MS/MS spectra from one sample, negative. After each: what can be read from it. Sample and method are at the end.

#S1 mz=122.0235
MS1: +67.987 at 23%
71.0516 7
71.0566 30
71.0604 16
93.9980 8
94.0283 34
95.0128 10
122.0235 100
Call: Neutral losses: HCN to 95.0128, CO to 94.0283. No formula scored well. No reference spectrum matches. tR 774 s. Collision energy 21.5.

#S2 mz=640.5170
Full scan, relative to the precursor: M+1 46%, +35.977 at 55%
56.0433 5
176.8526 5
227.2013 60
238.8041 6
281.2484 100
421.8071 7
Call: Candidate ion formulas, none certain: C37H70NO7- (65% of fragment height). Under C37H70NO7-: main product ions: 281.2484 C18H33O2-, 227.2013 C14H27O2-. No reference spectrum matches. tR 872 s. Collision energy 21.5.

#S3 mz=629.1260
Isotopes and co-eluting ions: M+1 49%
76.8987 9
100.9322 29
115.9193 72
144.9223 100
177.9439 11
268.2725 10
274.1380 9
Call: Likely inorganic or metal-containing ion. A better scan would help confirm this. tR 822 s. Collision energy 21.5.

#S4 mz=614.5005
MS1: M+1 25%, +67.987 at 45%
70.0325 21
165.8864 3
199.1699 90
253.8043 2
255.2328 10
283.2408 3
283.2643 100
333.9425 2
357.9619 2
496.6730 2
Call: Ion formula probably C35H68NO7-. tR 865 s. Collision energy 21.5.
Fragment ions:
283.2643 C18H35O2-
255.2328 C16H31O2-
199.1699 C12H23O2-

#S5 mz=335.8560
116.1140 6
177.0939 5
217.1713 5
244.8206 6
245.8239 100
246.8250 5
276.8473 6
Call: Likely inorganic or metal-containing ion. tR 825 s. Collision energy 21.5.

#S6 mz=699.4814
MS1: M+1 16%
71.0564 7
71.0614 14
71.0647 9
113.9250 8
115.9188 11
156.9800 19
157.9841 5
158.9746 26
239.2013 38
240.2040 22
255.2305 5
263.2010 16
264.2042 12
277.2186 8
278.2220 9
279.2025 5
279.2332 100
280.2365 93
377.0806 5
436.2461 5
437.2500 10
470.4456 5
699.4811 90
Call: Composition C38H69NO8P-; not identified further. What was isolated is the M+1 isotope of that ion. tR 735 s. Collision energy 21.5.

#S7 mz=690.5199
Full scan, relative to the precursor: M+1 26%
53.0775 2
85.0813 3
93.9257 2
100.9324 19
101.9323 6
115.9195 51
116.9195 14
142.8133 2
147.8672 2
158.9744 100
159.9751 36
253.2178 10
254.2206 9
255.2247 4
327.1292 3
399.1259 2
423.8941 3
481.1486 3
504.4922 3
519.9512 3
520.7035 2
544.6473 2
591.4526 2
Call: Likely inorganic or metal-containing ion. tR 846 s. Collision energy 21.5.

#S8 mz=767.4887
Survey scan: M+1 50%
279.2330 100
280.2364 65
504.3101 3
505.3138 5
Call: Ion formula probably C42H72O10P-. tR 759 s. Collision energy 21.5.
Fragment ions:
505.3138 C22H50O10P-
279.2330 C18H31O2-

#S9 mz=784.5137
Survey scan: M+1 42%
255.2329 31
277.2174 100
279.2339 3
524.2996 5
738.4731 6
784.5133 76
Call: Likely the lipid PS 36:3 (C42H76NO10P, [M-H]-). tR 765 s. Collision energy 21.5.
Fragment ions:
784.5133 C42H75NO10P- (precursor)
738.4731 C40H69NO9P- (loss of C2H6O)
524.2996 C24H47NO9P-
277.2174 C18H29O2-
255.2329 C16H31O2-

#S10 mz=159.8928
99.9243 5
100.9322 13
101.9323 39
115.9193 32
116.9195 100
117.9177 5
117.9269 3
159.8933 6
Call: Likely inorganic or metal-containing ion. The spectrum may be mixed. tR 805 s. Collision energy 21.5.

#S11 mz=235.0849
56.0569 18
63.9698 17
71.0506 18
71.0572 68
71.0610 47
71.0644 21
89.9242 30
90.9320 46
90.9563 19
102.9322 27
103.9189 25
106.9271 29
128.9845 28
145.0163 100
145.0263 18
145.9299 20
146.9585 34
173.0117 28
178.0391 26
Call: No formula scored well. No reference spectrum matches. tR 804 s. Collision energy 21.5.

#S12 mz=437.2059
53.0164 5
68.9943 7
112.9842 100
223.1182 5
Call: Ion formula probably C23H30N2NaO5-. Another ion of the same compound would help confirm this. tR 775 s. Collision energy 21.5.

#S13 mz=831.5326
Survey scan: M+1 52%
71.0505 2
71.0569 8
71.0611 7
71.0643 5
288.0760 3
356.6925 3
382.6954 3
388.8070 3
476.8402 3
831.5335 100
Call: No formula scored well. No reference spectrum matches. tR 787 s. Collision energy 21.5.

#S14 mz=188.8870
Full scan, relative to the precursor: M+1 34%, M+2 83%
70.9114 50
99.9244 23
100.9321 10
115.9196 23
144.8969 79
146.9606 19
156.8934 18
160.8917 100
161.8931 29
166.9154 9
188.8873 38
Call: Likely inorganic or metal-containing ion. tR 790 s. Collision energy 21.5.

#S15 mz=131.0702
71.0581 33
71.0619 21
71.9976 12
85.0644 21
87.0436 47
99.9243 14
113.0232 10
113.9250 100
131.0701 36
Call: No formula scored well. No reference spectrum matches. The spectrum may be mixed. tR 752 s. Collision energy 21.5.

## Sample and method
Organism or sample type: Solanum lycopersicum
MS platform: Thermo Q Exactive Plus Orbitrap
Preparation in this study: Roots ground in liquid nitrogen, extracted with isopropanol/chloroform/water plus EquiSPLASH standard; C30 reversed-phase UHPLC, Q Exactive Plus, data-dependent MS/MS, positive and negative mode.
Run details: treatment: control (no waterlogging); extract: isopropanol/chloroform/methanol lipid extraction; method: C30 reversed phase, negative mode; strain: Moneymaker; material: roots
Project: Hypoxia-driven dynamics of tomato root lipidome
